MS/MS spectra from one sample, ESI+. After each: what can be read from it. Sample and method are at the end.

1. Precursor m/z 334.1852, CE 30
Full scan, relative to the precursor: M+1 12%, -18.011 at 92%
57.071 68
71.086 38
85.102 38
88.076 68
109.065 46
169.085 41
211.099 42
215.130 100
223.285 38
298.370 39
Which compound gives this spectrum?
Best ion formula, uncertain: C15H28NO7+. A better scan would help confirm this. RT = 7.3 min

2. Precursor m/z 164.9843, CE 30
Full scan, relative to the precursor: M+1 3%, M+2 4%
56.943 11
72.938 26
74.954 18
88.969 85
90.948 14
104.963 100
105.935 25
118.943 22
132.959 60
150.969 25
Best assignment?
Likely inorganic or metal-containing ion. RT = 7.1 min

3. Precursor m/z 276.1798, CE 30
58.066 25 C3H8N+
88.076 25 C4H10NO+
97.065 34 C6H9O+
109.066 22 C7H9O+
113.060 39 C6H9O2+
115.075 100 C6H11O2+
167.070 21
205.123 36 C13H17O2+
235.169 23
241.108 39
Which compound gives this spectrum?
Best ion formula, uncertain: C13H26NO5+. RT = 7.5 min

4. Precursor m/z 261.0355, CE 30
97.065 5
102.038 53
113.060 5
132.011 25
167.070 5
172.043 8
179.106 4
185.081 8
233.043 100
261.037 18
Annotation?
Candidate ion formulas, none certain: C9H13N2O3S2+ (score 0.51, explains 59%). Top candidate: [M+H]+ of C9H12N2O3S2. If C9H13N2O3S2+: peaks explained: 233.043 C8H13N2O2S2+, 172.043 C7H10NO2S+, 167.070 C9H11O3+, 132.011 C4H6NO2S+, 113.060 C6H9O2+, 102.038 C4H8NS+, 97.065 C6H9O+. Losses from the precursor: CO to 233.043. RT = 7.6 min

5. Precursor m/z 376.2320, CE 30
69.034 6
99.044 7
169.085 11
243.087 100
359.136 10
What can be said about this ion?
Best ion formula, uncertain: C18H34NO7+. A better scan would help confirm this. Some main peaks are unassigned, so the spectrum may be mixed. RT = 7.5 min

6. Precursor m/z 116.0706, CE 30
56.050 16 C3H6N+
69.071 23
70.066 63 C4H8N+
72.045 62 C3H6NO+
84.045 26 C4H6NO+
84.960 100
88.076 70 C4H10NO+
97.065 8
102.971 10
116.071 45 C5H10NO2+ (precursor)
Annotation?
C5H10NO2+; most likely C5H9NO2 as [M+H]+. No structure assigned. RT = 7.4 min

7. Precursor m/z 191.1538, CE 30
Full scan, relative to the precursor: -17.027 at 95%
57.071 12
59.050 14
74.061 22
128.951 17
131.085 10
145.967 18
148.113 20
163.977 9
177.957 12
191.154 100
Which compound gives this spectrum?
Small ions: 148.113 C10H14N+. RT = 7.3 min

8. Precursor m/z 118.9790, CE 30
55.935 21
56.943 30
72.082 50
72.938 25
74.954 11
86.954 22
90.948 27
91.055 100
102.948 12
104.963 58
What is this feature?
Likely inorganic or metal-containing ion. A better scan would help confirm this. RT = 6.8 min

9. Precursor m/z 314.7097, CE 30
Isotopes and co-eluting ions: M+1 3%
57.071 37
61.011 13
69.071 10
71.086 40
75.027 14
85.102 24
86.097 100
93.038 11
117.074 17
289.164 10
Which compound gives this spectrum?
Small ions: 86.097 C5H12N+, 85.102 C6H13+, 71.086 C5H11+, 69.071 C5H9+. RT = 7.5 min

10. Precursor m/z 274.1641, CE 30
88.076 54 C4H10NO+
95.016 47
109.066 68 C7H9O+
111.044 100 C6H7O2+
125.097 42 C8H13O+
129.055 79 C6H9O3+
169.085 86
199.096 53
221.117 76 C13H17O3+
239.128 70 C13H19O4+
Identity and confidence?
Best ion formula, uncertain: C13H24NO5+. RT = 7.1 min

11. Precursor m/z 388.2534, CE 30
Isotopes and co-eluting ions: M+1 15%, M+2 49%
89.060 100 C4H9O2+
117.074 6
133.086 64 C6H13O3+
177.113 10 C8H17O4+
281.267 5
299.277 9
Identity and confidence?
Best ion formula, uncertain: C16H38NO9+. This ion alone may not settle the call. RT = 7.3 min

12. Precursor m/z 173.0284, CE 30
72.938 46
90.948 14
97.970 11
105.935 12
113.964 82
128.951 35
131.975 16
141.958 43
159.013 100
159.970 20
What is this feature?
Likely inorganic or metal-containing ion. RT = 7.5 min

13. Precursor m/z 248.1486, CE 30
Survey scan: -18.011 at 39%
58.066 47
86.097 30
111.044 45 C6H7O2+
129.091 43 C7H13O2+
161.095 21
171.064 100
177.091 42 C11H13O2+
195.102 46 C11H15O3+
204.137 33
213.112 43
Which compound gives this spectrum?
The ion is C11H22NO5+. RT = 6.9 min

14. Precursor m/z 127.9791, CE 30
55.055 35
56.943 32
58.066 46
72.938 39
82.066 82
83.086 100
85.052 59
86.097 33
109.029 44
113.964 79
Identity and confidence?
Probably not a sample metabolite as such: iron adduct ion, FeC3H6NO+. A better scan would help confirm this. RT = 7.4 min

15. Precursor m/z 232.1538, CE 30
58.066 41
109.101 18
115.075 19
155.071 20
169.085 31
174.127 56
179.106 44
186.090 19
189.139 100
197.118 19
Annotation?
The ion is C11H22NO4+. RT = 7.3 min

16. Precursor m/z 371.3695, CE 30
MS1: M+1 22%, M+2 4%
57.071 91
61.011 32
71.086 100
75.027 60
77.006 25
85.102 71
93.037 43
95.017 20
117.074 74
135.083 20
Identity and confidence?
Small ions: 85.102 C6H13+, 71.086 C5H11+. RT = 6.8 min

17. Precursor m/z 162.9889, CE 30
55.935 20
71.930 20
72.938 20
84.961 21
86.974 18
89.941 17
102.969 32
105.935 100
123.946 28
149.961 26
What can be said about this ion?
Likely inorganic or metal-containing ion. RT = 7.0 min

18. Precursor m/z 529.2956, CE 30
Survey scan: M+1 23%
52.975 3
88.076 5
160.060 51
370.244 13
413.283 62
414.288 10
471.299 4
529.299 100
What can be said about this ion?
Best ion formula, uncertain: C22H45N2O12+. RT = 6.8 min

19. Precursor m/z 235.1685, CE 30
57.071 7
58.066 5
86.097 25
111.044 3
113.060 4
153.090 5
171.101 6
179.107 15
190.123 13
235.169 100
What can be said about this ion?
Losses from the precursor: C4H8 to 179.107. Small ions: 113.060 C6H9O2+, 111.044 C6H7O2+, 86.097 C5H12N+, 58.066 C3H8N+, 57.071 C4H9+. RT = 7.3 min

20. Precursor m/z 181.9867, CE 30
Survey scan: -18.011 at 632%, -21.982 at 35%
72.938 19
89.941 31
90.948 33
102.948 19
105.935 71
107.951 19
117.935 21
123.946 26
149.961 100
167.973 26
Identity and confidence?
Likely inorganic or metal-containing ion. RT = 6.8 min

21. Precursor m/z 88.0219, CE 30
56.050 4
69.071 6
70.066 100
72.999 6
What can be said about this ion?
Unknown. RT = 7.3 min

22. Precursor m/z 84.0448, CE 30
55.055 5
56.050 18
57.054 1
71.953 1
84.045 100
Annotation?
Losses from the precursor: CO to 56.050. Small ions: 56.050 C3H6N+. RT = 7.6 min

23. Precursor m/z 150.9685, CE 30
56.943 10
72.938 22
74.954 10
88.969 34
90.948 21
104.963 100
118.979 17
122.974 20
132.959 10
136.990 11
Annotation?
Likely inorganic or metal-containing ion. RT = 7.0 min

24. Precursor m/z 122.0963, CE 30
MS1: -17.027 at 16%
65.962 1
67.055 2 C5H7+
79.055 2 C6H7+
80.050 2 C5H6N+
81.071 1 C6H9+
84.960 1
90.904 4
94.066 2 C6H8N+
105.034 2
122.097 100 C8H12N+ (precursor)
Best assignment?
C8H12N+; most likely C8H11N as [M+H]+. No structure assigned. RT = 7.1 min.
Ranked candidates for C8H11N [M+H]+: 2,4,6-Trimethylpyridine, Cc1cc(C)nc(C)c1 0.48; something else 0.52

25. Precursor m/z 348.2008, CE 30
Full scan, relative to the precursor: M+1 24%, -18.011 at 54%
57.071 39 C4H9+
71.086 34 C5H11+
85.102 20 C6H13+
88.076 15
95.017 16
101.060 13 C5H9O2+
109.066 22 C7H9O+
117.074 15
136.062 55
169.087 100 C9H13O3+
What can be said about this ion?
Best ion formula, uncertain: C16H30NO7+. RT = 7.0 min

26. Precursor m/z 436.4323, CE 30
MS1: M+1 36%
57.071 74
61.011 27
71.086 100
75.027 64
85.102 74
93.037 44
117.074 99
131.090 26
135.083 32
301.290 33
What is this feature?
Small ions: 85.102 C6H13+, 71.086 C5H11+. RT = 6.9 min

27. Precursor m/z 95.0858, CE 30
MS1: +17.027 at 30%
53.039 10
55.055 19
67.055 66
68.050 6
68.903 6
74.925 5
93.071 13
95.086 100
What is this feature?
Losses from the precursor: C2H4 to 67.055, C3H6 to 53.039. Small ions: 93.071 C7H9+. RT = 6.9 min

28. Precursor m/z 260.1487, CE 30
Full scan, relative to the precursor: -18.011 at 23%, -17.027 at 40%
85.029 99 C4H5O2+
97.065 45 C6H9O+
123.080 44 C8H11O+
167.070 58 C9H11O3+
179.106 100
183.103 46 C10H15O3+
185.081 98 C9H13O4+
201.112 43 C10H17O4+
207.102 79 C12H15O3+
225.113 60 C12H17O4+
Best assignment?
C12H22NO5+; most likely C12H18O5 as [M+NH4]+. No structure assigned. RT = 7.3 min

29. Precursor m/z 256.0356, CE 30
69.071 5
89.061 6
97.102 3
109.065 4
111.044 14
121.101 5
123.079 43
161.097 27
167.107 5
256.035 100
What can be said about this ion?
Small ions: 111.044 C6H7O2+. RT = 7.5 min

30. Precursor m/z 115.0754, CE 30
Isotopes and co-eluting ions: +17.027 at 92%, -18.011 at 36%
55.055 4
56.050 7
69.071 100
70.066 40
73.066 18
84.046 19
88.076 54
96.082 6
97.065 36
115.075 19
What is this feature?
Losses from the precursor: H2O to 97.065, C2H2O to 73.066, CH2O2 to 69.071. Small ions: 97.065 C6H9O+, 70.066 C4H8N+, 56.050 C3H6N+. RT = 7.1 min

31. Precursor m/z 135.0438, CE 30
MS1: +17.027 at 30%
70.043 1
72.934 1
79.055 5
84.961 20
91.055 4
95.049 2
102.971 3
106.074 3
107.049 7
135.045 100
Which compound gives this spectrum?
The ion is C8H7O2+. RT = 7.1 min

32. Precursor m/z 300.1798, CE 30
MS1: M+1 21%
57.071 92 C4H9+
71.086 54 C5H11+
75.026 45
85.102 46 C6H13+
89.061 100 C4H9O2+
133.087 85 C6H13O3+
201.863 37
254.846 48
272.857 79
285.863 37
Which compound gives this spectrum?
Best ion formula, uncertain: C15H26NO5+. RT = 7.4 min

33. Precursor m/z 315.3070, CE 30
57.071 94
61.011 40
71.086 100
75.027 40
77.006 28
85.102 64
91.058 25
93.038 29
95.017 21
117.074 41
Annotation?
Small ions: 85.102 C6H13+, 71.086 C5H11+. RT = 6.9 min

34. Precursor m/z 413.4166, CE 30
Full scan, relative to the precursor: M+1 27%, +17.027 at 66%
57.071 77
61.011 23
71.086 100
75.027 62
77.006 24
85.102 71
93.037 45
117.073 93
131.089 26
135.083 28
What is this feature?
Small ions: 85.102 C6H13+, 71.086 C5H11+. RT = 6.9 min

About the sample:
Organism or sample type: Homo sapiens
MS platform: Agilent 6545 QTOF
Extract: 80% methanol
Material: breast cancer cells
Strain: MDA-MB-231
Genotype: KDM2B knockdown (shKDM2B)
This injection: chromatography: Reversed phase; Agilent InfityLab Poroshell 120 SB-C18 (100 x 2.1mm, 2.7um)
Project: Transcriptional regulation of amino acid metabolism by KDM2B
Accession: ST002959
